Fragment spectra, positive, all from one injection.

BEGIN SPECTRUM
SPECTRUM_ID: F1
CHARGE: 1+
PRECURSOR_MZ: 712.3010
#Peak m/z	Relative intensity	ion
70.066	1.000	C4H8N+
72.081	0.118	C4H10N+
84.081	0.098	C5H10N+
86.097	0.342	C5H12N+
120.081	0.111	C8H10N+
263.140	0.132	C14H19N2O3+
372.173	0.113
472.192	0.100
612.284	0.136
712.299	0.255	C33H47N5NaO9S+ precursor
END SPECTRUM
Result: C33H47N5NaO9S+; most likely C33H47N5O9S as [M+Na]+. No structure assigned. This ion alone may not settle the call. It comes off at 4.0 min.

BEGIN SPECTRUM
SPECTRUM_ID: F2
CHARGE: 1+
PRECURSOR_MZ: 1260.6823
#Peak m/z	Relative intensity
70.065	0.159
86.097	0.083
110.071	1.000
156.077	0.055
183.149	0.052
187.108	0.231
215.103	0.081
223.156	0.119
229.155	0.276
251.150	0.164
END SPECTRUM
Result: Small ions: 156.077 C6H10N3O2+, 110.071 C5H8N3+, 86.097 C5H12N+, 70.065 C4H8N+. It comes off at 4.0 min.

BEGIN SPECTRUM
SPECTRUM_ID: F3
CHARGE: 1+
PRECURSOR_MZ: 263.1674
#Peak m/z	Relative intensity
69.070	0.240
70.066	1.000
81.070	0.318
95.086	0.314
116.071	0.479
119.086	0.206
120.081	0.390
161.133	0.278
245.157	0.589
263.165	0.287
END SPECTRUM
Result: Neutral losses: H2O to 245.157. Small ions: 69.070 C5H9+. It comes off at 4.3 min.

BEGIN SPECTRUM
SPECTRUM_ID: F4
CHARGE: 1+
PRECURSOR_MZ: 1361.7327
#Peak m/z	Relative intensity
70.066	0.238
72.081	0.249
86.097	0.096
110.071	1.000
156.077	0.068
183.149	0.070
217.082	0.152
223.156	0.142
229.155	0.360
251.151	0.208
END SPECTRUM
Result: Small ions: 156.077 C6H10N3O2+, 110.071 C5H8N3+, 86.097 C5H12N+, 72.081 C4H10N+, 70.066 C4H8N+. It comes off at 3.9 min.

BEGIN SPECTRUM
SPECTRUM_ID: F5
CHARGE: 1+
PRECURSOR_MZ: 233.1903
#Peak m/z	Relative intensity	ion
121.101	0.148	C9H13+
133.101	0.134	C10H13+
135.044	0.130
135.117	0.115	C10H15+ loss of C6H10O
147.117	0.123	C11H15+ loss of C5H10O
149.096	0.254	C10H13O+ loss of C6H12
163.039	0.507
205.122	0.243
215.180	0.305	C16H23+ loss of H2O
233.190	1.000	C16H25O+ precursor
END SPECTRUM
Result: Composition C16H25O+; not identified further. It comes off at 4.7 min.

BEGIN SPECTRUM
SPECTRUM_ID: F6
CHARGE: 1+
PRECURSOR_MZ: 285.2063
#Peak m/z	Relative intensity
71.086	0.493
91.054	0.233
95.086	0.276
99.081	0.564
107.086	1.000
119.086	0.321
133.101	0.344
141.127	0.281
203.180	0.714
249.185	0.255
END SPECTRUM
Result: Neutral losses: 2 H2O to 249.185. Small ions: 141.127 C9H17O+, 107.086 C8H11+, 99.081 C6H11O+, 95.086 C7H11+, 71.086 C5H11+. It comes off at 4.2 min.

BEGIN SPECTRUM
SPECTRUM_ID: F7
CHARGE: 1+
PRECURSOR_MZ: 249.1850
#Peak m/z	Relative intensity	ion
81.071	0.206
93.070	0.391	C7H9+
95.086	0.219	C7H11+
107.086	0.298	C8H11+
121.101	0.622	C9H13+
135.117	0.292	C10H15+
203.143	0.197	C14H19O+ loss of C2H6O
231.138	0.755
231.173	0.196
249.185	1.000	C16H25O2+ precursor
END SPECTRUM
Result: Composition C16H25O2+; not identified further. It comes off at 4.5 min.

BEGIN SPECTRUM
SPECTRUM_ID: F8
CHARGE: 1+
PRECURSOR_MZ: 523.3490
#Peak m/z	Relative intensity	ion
70.066	0.648	C4H8N+
86.097	0.137	C5H12N+
110.071	0.881	C5H8N3+
120.081	0.141	C8H10N+
216.122	0.087
261.124	0.153	C14H17N2O3+
262.127	0.205
406.307	1.000	C23H40N3O3+
505.336	0.102
523.349	0.976	C27H47N4O6+ precursor
END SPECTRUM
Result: Best ion formula, uncertain: C27H47N4O6+. It comes off at 4.1 min.

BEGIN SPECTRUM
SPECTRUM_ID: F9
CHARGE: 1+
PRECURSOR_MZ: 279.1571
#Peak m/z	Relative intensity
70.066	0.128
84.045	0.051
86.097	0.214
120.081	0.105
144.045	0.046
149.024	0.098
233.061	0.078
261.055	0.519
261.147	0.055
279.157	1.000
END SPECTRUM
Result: Neutral losses: H2O to 261.147. Small ions: 120.081 C8H10N+, 86.097 C5H12N+, 84.045 C4H6NO+, 70.066 C4H8N+. It comes off at 3.9 min.

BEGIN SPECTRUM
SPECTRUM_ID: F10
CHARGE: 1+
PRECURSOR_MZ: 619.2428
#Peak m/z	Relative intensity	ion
70.066	1.000	C4H8N+
116.071	0.152	C5H10NO2+
217.134	0.047	C13H17N2O+
232.064	0.098	C9H14NO4S+
357.112	0.233	C15H21N2O6S+
END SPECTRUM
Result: C29H39N4O9S+; most likely C29H38N4O9S as [M+H]+. No structure assigned. It comes off at 4.0 min.

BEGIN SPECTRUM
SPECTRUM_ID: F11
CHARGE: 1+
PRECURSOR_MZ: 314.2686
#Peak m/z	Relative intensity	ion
69.070	0.063	C5H9+
98.060	0.074	C5H8NO+
116.071	0.071	C5H10NO2+
128.143	1.000	C8H18N+
130.050	0.163	C5H8NO3+
131.053	0.069
144.066	0.209	C6H10NO3+
147.076	0.072
162.076	0.101
186.149	0.072	C10H20NO2+
END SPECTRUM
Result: Best ion formula, uncertain: C18H36NO3+. It comes off at 4.5 min.

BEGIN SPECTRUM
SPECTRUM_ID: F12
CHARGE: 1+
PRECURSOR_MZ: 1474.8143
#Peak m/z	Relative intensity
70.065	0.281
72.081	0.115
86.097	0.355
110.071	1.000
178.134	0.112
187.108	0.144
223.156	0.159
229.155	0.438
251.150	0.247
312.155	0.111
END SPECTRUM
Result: Small ions: 110.071 C5H8N3+, 86.097 C5H12N+, 72.081 C4H10N+, 70.065 C4H8N+. It comes off at 4.0 min.

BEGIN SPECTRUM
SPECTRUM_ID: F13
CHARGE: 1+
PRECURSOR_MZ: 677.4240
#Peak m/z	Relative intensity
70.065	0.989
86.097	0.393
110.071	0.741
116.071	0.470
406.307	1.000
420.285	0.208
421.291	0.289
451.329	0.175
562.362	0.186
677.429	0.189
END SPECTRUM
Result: Candidate ion formulas, none certain: C34H57N6O8+, score 0.11. Small ions: 116.071 C5H10NO2+, 110.071 C5H8N3+, 86.097 C5H12N+, 70.065 C4H8N+. It comes off at 4.3 min.

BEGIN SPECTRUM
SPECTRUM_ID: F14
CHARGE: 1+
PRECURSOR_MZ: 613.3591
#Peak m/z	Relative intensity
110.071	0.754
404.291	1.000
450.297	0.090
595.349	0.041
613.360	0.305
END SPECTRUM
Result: Candidate ion formulas, none certain: C33H49N4O7+, score 0.24. Small ions: 110.071 C5H8N3+. It comes off at 4.0 min.

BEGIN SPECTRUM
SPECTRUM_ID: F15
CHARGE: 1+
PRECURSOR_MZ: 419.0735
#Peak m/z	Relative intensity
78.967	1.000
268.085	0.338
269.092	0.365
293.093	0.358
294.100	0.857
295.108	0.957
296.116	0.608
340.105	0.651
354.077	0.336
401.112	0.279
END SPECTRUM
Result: Candidate ion formulas, none certain: C19H19N2O5S2+, score 0.55. If right, neutral C19H18N2O5S2, [M+H]+. Assuming C19H19N2O5S2+: assigned ions: 295.108 C17H15N2O3+, 293.093 C17H13N2O3+, 269.092 C15H13N2O3+, 78.967 CH3S2+. It comes off at 4.2 min.

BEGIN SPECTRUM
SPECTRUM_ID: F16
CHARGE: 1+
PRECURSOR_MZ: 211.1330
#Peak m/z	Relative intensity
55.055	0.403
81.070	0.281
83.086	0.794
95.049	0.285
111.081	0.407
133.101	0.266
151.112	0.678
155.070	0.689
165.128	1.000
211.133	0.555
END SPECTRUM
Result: Neutral losses: CH2O2 to 165.128, C4H8 to 155.070, C2H4O2 to 151.112. Small ions: 165.128 C11H17O+, 155.070 C8H11O3+, 151.112 C10H15O+, 133.101 C10H13+, 111.081 C7H11O+, 95.049 C6H7O+, 83.086 C6H11+, 81.070 C6H9+, 55.055 C4H7+. It comes off at 4.7 min.

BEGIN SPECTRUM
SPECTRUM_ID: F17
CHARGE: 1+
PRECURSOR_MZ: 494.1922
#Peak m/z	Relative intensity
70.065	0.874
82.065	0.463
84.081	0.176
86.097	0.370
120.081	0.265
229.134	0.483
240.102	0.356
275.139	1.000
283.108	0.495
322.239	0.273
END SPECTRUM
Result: Candidate ion formulas, none certain: C26H28N3O7+, score 0.44. Small ions: 120.081 C8H10N+, 86.097 C5H12N+, 84.081 C5H10N+, 82.065 C5H8N+, 70.065 C4H8N+. It comes off at 4.1 min.

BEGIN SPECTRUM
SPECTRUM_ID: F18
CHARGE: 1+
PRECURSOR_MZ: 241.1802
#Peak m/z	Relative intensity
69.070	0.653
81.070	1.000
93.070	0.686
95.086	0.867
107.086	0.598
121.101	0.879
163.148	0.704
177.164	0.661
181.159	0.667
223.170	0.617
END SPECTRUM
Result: Neutral losses: H2O to 223.170, C2H4O2 to 181.159, CH2O2 + H2O to 177.164. Small ions: 163.148 C12H19+, 121.101 C9H13+, 107.086 C8H11+, 95.086 C7H11+, 93.070 C7H9+, 81.070 C6H9+, 69.070 C5H9+. It comes off at 4.4 min.

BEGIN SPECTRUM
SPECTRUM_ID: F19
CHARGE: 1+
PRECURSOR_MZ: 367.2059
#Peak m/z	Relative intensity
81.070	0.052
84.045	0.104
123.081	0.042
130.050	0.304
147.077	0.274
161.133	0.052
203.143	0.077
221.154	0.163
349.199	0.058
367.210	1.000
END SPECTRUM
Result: Candidate ion formulas, none certain: C19H31N2O3S+, score 0.65. If right, neutral C19H30N2O3S, [M+H]+. Assuming C19H31N2O3S+: fragment formulas: 221.154 C14H21O2+, 203.143 C14H19O+, 161.133 C12H17+, 147.077 C5H11N2O3+, 130.050 C5H8NO3+, 123.081 C8H11O+, 84.045 C4H6NO+, 81.070 C6H9+. It comes off at 3.9 min.

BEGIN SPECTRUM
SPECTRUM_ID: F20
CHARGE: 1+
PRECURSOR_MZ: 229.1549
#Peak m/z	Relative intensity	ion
70.066	1.000	C4H8N+
94.041	0.040
125.060	0.046	C7H9O2+
141.037	0.054
153.055	0.099
154.063	0.358	C8H10O3+•
169.032	0.271
186.035	0.067
201.058	0.045
229.155	0.210	C11H21N2O3+ precursor
END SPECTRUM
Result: C11H21N2O3+; most likely C11H20N2O3 as [M+H]+. No structure assigned. It comes off at 3.9 min.

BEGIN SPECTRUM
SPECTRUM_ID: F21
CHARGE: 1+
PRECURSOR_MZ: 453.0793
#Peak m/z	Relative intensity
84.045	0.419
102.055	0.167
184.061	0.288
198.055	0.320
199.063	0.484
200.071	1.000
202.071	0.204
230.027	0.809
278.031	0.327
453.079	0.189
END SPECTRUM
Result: Candidate ion formulas, none certain: C19H21N2O7S2+, score 0.36. Small ions: 102.055 C4H8NO2+, 84.045 C4H6NO+. It comes off at 4.3 min.

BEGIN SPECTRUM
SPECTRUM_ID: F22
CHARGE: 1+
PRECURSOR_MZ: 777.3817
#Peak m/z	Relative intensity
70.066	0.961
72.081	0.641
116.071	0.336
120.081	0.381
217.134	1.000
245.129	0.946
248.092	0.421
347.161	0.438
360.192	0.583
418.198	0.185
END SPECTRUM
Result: Small ions: 120.081 C8H10N+, 116.071 C5H10NO2+, 72.081 C4H10N+, 70.066 C4H8N+. It comes off at 4.2 min.

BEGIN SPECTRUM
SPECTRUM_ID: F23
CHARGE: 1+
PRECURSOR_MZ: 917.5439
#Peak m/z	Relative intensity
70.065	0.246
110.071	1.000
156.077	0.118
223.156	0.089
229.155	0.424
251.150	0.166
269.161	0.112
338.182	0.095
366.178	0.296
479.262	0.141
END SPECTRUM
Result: Small ions: 156.077 C6H10N3O2+, 110.071 C5H8N3+, 70.065 C4H8N+. It comes off at 4.0 min.

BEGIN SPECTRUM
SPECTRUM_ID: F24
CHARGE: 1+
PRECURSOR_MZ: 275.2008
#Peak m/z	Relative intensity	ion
91.054	0.079	C7H7+
105.070	0.151	C8H9+
119.086	0.128	C9H11+
131.086	0.072	C10H11+
133.101	0.156	C10H13+
144.045	0.269
145.101	0.091	C11H13+
147.117	0.180	C11H15+
257.190	0.102	C18H25O+ loss of H2O
275.201	1.000	C18H27O2+ precursor
END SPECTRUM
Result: Composition C18H27O2+; not identified further. Possibly formed in the source. It comes off at 4.2 min.

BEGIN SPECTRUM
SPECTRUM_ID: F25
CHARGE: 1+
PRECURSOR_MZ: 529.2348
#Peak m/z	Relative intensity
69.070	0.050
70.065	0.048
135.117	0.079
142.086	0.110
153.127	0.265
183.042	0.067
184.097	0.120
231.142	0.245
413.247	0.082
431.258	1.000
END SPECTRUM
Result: Neutral losses: H3PO4 to 431.258. Small ions: 153.127 C10H17O+, 142.086 C7H12NO2+, 135.117 C10H15+. It comes off at 4.4 min.

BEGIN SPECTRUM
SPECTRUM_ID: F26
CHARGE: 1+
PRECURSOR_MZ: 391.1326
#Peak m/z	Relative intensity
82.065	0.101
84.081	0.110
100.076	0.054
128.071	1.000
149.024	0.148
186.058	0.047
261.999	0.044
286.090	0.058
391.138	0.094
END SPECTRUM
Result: Candidate ion formulas, none certain: C19H23N2O5S+, score 0.83. If right, neutral C19H22N2O5S, [M+H]+. Assuming C19H23N2O5S+: main product ions: 286.090 C16H16NO2S+, 186.058 C8H12NO2S+, 149.024 C8H5O3+, 128.071 C6H10NO2+, 100.076 C5H10NO+, 84.081 C5H10N+, 82.065 C5H8N+. It comes off at 4.1 min.

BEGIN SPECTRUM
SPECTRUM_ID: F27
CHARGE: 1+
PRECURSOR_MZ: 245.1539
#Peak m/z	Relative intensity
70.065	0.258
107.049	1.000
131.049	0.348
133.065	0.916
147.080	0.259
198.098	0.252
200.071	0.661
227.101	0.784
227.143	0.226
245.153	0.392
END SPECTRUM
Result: Neutral losses: H2O to 227.143. Small ions: 107.049 C7H7O+, 70.065 C4H8N+. It comes off at 4.7 min.

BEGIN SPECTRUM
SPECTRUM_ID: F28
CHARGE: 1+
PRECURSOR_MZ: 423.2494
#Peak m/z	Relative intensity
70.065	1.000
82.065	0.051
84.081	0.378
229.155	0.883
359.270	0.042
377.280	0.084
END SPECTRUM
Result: Candidate ion formulas, none certain: C22H35N2O6+, score 0.65. Assuming C22H35N2O6+: main product ions: 229.155 C11H21N2O3+, 84.081 C5H10N+, 82.065 C5H8N+, 70.065 C4H8N+. It comes off at 4.1 min.

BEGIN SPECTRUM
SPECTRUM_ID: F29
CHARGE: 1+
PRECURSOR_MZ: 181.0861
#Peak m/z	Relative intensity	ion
81.070	0.071	C6H9+
93.070	0.057	C7H9+ loss of C3H4O3
95.086	0.063	C7H11+ loss of C3H2O3
107.086	0.051	C8H11+ loss of C2H2O3
121.101	0.118
135.117	0.044
139.039	0.126	C7H7O3+ loss of C3H6
152.047	0.045	C8H8O3+•
163.148	0.054
181.086	1.000	C10H13O3+ precursor
END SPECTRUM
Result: [M+H]+ of C10H12O3; best candidate, uncertain: 4-hydroxy-6-[(E)-pent-1-enyl]pyran-2-one, CCCC=Cc1cc(O)cc(=O)o1. It comes off at 4.2 min.
Chance of each structure for C10H12O3 [M+H]+: 0.64 4-hydroxy-6-[(E)-pent-1-enyl]pyran-2-one, CCCC=Cc1cc(O)cc(=O)o1; 0.10 2-but-1-enylbenzene-1,3,5-triol, CCC=Cc1c(O)cc(O)cc1O; 0.26 something else

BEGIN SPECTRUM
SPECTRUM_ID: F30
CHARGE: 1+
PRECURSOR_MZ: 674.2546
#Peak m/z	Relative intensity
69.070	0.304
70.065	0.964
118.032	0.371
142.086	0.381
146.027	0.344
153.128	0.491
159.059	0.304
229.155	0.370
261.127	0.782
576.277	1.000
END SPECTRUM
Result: Neutral losses: H3PO4 to 576.277. Small ions: 153.128 C10H17O+, 142.086 C7H12NO2+, 70.065 C4H8N+, 69.070 C5H9+. It comes off at 4.5 min.

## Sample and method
Organism listed for the study: Bacteria
MS platform: Q Exactive
Study design: Cheese-associated bacterial cultures were grown under different levels of iron limitation, with and without added iron, and extracted with methanol to look for siderophores. Cultures of two isolates and a CCA medium series are compared across dilution levels of the medium.
Sample: strain: JB182; treatment: iron added
Data set: Cheese culture extracts 20190516
Keywords: cheese, bacteria, siderophore
